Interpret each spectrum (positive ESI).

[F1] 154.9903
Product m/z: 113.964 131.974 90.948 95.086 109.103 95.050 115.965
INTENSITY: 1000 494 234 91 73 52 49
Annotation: Reads as iron adduct ion (FeC4H7N2O+). RT 290 s.

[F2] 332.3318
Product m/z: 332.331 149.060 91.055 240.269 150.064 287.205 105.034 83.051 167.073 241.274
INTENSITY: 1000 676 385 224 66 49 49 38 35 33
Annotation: Composition C23H42N+; not identified further. RT 291 s.

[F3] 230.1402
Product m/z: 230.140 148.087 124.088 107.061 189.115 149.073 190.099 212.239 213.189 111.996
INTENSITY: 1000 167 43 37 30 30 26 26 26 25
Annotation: Ion C12H16N5+, likely [M+H]+ of C12H15N5; structure open. This scan alone may not settle the call. RT 292 s.
Assigned peaks: m/z 230.140 C12H16N5+ precursor | m/z 189.115 C10H13N4+ loss of C2H3N | m/z 148.087 C8H10N3+ loss of C4H6N2 | m/z 124.088 C6H10N3+ | m/z 107.061 C6H7N2+
Chance of each structure for C12H15N5 [M+H]+: Cc1cc(Nc2cc(C)nc(C)n2)nc(C)n1 (0.31) | none of these (0.69)

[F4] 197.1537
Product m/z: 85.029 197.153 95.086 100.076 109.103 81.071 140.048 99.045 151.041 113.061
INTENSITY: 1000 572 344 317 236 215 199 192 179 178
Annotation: Composition C12H21O2+; not identified further. RT 295 s.

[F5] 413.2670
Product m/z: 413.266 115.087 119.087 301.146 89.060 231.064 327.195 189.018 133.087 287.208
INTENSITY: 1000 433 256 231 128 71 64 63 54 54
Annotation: Composition C24H38NaO4+; not identified further. This scan alone may not settle the call. RT 295 s.

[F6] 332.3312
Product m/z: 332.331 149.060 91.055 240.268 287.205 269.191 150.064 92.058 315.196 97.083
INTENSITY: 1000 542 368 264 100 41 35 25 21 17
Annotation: Composition C23H42N+; not identified further. RT 297 s.

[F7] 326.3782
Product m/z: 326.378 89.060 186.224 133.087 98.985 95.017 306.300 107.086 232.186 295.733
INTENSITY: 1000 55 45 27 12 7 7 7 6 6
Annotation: Composition C22H48N+; not identified further. RT 297 s.

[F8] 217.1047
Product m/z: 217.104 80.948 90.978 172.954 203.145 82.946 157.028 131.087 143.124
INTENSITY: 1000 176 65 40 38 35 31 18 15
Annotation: Reads as inorganic or metal-containing ion. RT 297 s.

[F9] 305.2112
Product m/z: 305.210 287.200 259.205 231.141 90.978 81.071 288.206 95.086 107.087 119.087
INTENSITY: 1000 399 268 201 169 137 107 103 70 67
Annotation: By mass alone: 95.086 C7H11+. RT 299 s.

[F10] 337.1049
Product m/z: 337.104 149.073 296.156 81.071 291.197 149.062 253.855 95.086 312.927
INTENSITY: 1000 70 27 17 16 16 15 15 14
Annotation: Tentative composition C18H18NaO5+. This scan alone may not settle the call. RT 300 s.

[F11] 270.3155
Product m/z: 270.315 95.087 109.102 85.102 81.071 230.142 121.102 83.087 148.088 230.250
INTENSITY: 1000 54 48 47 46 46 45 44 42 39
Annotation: Tentative composition C18H40N+. RT 301 s.

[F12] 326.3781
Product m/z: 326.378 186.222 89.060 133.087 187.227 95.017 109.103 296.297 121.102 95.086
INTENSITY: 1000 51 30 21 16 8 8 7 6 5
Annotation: Tentatively Didecyl-dimethylammonium, CCCCCCCCCC[N+](C)(C)CCCCCCCCCC or a related isomer (C22H48N, [M]+). RT 303 s.

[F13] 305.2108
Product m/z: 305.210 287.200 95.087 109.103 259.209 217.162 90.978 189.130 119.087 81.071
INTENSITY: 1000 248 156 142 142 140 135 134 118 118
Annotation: Not annotated. RT 305 s.

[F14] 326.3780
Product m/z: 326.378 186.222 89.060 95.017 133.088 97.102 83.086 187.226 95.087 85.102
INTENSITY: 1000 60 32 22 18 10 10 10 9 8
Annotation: Composition C22H48N+; not identified further. RT 309 s.

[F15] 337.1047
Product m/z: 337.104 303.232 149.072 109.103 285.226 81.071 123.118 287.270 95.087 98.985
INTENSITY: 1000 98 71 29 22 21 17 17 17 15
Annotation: Tentative composition C18H18NaO5+. This scan alone may not settle the call. RT 312 s.

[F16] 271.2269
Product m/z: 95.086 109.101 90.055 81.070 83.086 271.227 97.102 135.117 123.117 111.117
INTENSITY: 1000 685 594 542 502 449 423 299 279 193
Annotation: Ion C16H31O3+, likely [M+H]+ of C16H30O3; structure open. RT 313 s.
Assigned peaks: m/z 271.227 C16H31O3+ precursor | m/z 135.117 C10H15+ | m/z 123.117 C9H15+ | m/z 111.117 C8H15+ | m/z 109.101 C8H13+ | m/z 97.102 C7H13+ | m/z 95.086 C7H11+ | m/z 83.086 C6H11+ | m/z 81.070 C6H9+

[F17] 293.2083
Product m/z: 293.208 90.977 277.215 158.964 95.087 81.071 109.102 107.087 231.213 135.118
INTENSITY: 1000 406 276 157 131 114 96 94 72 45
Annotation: Tentative composition C16H30NaO3+. Another ion of the same compound would help confirm this. RT 314 s.

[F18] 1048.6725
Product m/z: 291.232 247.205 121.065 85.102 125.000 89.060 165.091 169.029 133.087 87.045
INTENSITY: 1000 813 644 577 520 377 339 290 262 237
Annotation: Tentative composition C54H99NO16P+. RT 315 s.
Assigned peaks: m/z 291.232 C19H31O2+ | m/z 247.205 C17H27O+ | m/z 165.091 C10H13O2+ | m/z 125.000 C2H6O4P+ | m/z 121.065 C8H9O+ | m/z 85.102 C6H13+

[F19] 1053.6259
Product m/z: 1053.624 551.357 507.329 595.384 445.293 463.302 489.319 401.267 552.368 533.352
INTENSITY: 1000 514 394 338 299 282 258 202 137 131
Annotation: Ion C54H95NaO16P+, likely [M+Na]+ of C54H95O16P; structure open. Another ion of the same compound would help confirm this. RT 318 s.
Assigned peaks: m/z 1053.624 C54H95NaO16P+ precursor | m/z 463.302 C34H39O+

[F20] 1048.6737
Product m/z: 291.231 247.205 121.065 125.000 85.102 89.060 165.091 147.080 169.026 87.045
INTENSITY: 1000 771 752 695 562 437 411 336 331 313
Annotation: Ion C54H99NO16P+, likely [M+NH4]+ of C54H95O16P; structure open. RT 322 s.
Assigned peaks: m/z 247.205 C17H27O+ | m/z 169.026 C4H10O5P+ | m/z 165.091 C10H13O2+ | m/z 147.080 C10H11O+ | m/z 125.000 C2H6O4P+ | m/z 121.065 C8H9O+ | m/z 85.102 C6H13+
Chance of each structure for C54H95O16P [M+NH4]+: CCCCCCCCCc1ccc(OCCOCCOCCOCCOCCOCCOP(=O)(O)OCCOCCOCCOCCOCCOCCOc2ccc(CCCCCCCCC)cc2)cc1 (in silico) (0.11) | CCCCCCCCCc1ccccc1OCCOCCOCCOCCOCCOCCOP(=O)(O)OCCOCCOCCOCCOCCOCCOc1ccccc1CCCCCCCCC (0.08) | CCC(C)CCC(CC)c1ccc(OCCOCCOCCOCCOCCOCCOP(=O)(O)OCCOCCOCCOCCOCCOCCOc2ccc(C(CC)CCC(C)CC)cc2)cc1 (0.06) | none of these (0.75)

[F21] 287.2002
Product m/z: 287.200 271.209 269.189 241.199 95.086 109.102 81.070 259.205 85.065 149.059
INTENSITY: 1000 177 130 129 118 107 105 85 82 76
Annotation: Tentative composition C19H27O2+. Possibly formed in the source. RT 322 s.

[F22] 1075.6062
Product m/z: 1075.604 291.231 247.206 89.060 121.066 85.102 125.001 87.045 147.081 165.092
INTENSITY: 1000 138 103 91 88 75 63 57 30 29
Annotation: By mass alone: 165.092 C10H13O2+, 89.060 C4H9O2+. Often a marker: 89.060 (polyethylene glycol unit); isomers are possible. RT 324 s.

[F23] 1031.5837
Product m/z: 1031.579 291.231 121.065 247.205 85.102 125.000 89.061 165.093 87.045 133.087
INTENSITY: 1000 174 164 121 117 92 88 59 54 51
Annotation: By mass alone: 121.065 C8H9O+, 85.102 C6H13+. RT 324 s.

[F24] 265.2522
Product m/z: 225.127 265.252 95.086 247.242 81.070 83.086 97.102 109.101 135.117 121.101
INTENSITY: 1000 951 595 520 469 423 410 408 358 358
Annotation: Composition C18H33O+; not identified further. RT 326 s.
Assigned peaks: m/z 265.252 C18H33O+ precursor | m/z 247.242 C18H31+ loss of H2O | m/z 135.117 C10H15+ | m/z 121.101 C9H13+ | m/z 109.101 C8H13+ | m/z 97.102 C7H13+ | m/z 95.086 C7H11+ | m/z 83.086 C6H11+ | m/z 81.070 C6H9+

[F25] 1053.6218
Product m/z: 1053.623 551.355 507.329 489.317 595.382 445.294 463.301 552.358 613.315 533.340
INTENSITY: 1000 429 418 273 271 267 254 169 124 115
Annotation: Ion C54H95NaO16P+, likely [M+Na]+ of C54H95O16P; structure open. Another ion of the same compound would help confirm this. RT 327 s.
Assigned peaks: m/z 1053.623 C54H95NaO16P+ precursor | m/z 595.382 C31H56NaO9+ | m/z 489.317 C36H41O+ | m/z 463.301 C34H39O+

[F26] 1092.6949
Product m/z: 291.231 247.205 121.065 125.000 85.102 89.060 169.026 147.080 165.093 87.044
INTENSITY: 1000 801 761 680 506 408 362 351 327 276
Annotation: By mass alone: 121.065 C8H9O+, 89.060 C4H9O2+, 87.044 C4H7O2+, 85.102 C6H13+. Often a marker: 89.060 (polyethylene glycol unit); isomers are possible. RT 328 s.

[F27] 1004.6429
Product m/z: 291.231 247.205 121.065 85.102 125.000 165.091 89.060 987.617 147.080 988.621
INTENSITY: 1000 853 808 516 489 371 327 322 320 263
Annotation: By mass alone: 121.065 C8H9O+, 89.060 C4H9O2+, 85.102 C6H13+. Often a marker: 89.060 (polyethylene glycol unit); isomers are possible. RT 329 s.

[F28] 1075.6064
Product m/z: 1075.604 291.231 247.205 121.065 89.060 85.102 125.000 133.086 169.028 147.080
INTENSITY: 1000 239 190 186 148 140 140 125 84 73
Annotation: By mass alone: 133.086 C6H13O3+, 121.065 C8H9O+, 89.060 C4H9O2+, 85.102 C6H13+. Often a marker: 133.086 (polyethylene glycol unit), 89.060 (polyethylene glycol unit); isomers are possible. RT 331 s.

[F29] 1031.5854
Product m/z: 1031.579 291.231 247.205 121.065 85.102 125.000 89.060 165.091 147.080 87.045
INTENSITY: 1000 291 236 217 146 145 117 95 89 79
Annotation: By mass alone: 121.065 C8H9O+, 89.060 C4H9O2+, 85.102 C6H13+. Often a marker: 89.060 (polyethylene glycol unit); isomers are possible. RT 332 s.

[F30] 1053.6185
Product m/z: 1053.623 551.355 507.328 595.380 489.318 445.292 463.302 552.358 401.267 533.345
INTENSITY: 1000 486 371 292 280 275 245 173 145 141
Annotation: Ion C54H95NaO16P+, likely [M+Na]+ of C54H95O16P; structure open. Another ion of the same compound would help confirm this. RT 332 s.
Assigned peaks: m/z 1053.623 C54H95NaO16P+ precursor | m/z 463.302 C34H39O+

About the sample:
Listed for the study as a whole: Homo sapiens, environmental samples
MS platform: Orbitrap (Q-Exactive)
Study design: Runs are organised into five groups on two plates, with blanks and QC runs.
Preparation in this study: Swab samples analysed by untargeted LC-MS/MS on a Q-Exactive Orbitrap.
Material: swab
Repository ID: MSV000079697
